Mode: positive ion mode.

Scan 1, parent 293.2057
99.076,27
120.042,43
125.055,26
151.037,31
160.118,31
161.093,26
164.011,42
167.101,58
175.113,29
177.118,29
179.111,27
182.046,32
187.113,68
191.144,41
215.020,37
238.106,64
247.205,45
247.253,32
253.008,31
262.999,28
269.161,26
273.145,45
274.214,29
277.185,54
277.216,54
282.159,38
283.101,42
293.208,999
Tentative composition C16H30NaO3+. Another ion of the same compound would help confirm this. RT = 269 s

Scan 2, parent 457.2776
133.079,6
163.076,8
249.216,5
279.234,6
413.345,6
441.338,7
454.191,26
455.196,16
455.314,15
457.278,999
Tentative composition C22H42NaO8+. Another ion of the same compound would help confirm this. RT = 272 s

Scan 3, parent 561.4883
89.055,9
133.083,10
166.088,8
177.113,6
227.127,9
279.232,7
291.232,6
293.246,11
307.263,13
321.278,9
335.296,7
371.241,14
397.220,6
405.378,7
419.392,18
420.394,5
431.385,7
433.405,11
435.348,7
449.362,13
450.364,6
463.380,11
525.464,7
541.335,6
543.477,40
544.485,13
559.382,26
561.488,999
Tentative composition C36H65O4+. RT = 278 s.
Assigned peaks: 227.127 C12H19O4+; 279.232 C18H31O2+; 291.232 C19H31O2+; 293.246 C19H33O2+; 307.263 C20H35O2+; 321.278 C21H37O2+; 335.296 C22H39O2+; 431.385 C29H51O2+; 433.405 C29H53O2+; 435.348 C27H47O4+; 449.362 C28H49O4+; 463.380 C29H51O4+ (loss of C7H14); 525.464 C36H61O2+ (loss of 2 H2O); 543.477 C36H63O3+ (loss of H2O); 561.488 C36H65O4+ (precursor)

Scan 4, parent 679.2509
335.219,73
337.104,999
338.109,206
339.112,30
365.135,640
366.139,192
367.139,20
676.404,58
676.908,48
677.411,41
Tentative composition C38H40NaO10+. Another ion of the same compound would help confirm this. RT = 269 s

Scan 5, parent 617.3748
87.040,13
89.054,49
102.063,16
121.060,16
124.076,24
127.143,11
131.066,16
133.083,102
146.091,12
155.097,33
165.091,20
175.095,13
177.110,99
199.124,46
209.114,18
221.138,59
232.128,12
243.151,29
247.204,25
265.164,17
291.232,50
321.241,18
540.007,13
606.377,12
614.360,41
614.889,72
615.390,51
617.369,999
Tentative composition C28H57O14+. A better scan would help confirm this. RT = 279 s

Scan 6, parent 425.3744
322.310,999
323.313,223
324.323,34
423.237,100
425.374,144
[M+H]+ of C25H48N2O3; a weak lead is CCCCCCCCC=CCCCCCCCC(=O)NCCC[N+](C)(C)CC(=O)[O-] or something close to it. Likely class: Carboxylic acids and derivatives. RT = 272 s.
Assigned peaks: 322.310 C21H40NO+; 425.374 C25H49N2O3+ (precursor)
Ranked candidates for C25H48N2O3 [M+H]+: CCCCCCCCC=CCCCCCCCC(=O)NCCC[N+](C)(C)CC(=O)[O-], p=0.69; not listed, p=0.31

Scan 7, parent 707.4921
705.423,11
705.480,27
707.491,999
Ion formula C35H72NaO12+; adduct and structure open. Another ion of the same compound would help confirm this. RT = 288 s

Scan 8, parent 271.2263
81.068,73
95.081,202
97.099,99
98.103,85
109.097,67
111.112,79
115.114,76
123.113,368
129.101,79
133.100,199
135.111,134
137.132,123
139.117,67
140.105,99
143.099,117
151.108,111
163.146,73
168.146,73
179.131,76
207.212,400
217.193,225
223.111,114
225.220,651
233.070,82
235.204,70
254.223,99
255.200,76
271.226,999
Neutral losses: 2 H2O to 235.204, CH2O2 to 225.220, 3 H2O to 217.193. Low-mass fragments fit 137.132 C10H17+. RT = 267 s

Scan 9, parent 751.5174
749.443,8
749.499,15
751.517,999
Ion formula C37H76NaO13+; adduct and structure open. Another ion of the same compound would help confirm this. RT = 287 s

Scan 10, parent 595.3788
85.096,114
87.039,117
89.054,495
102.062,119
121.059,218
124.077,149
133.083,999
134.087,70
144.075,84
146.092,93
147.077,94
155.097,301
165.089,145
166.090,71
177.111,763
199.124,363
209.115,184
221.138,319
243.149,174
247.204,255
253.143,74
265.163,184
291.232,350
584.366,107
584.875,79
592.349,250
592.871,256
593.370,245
Tentative composition C31H56NaO9+. A better scan would help confirm this. RT = 280 s

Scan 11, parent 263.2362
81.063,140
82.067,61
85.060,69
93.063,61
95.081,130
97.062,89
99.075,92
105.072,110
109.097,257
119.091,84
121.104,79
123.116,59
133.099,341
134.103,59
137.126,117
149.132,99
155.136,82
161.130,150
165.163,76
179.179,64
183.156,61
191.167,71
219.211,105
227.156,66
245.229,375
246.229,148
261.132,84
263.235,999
Ion formula C18H31O+; adduct and structure open. RT = 273 s

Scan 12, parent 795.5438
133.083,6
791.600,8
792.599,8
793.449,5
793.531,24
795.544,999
Tentative composition C39H80NaO14+. Another ion of the same compound would help confirm this. RT = 287 s

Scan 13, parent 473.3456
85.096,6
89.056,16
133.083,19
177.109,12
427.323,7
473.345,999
Tentative composition C26H49O7+. A better scan would help confirm this. RT = 286 s

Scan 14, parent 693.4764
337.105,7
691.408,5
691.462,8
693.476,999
Tentative composition C34H70NaO12+. A better scan would help confirm this. RT = 281 s

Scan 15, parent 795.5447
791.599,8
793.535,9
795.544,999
Tentative composition C39H80NaO14+. Another ion of the same compound would help confirm this. RT = 287 s

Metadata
Sample origin: Homo sapiens
Mass spectrometer: maXis
Clinical group: healthy
Material: skin
Project: DrugMetabolism
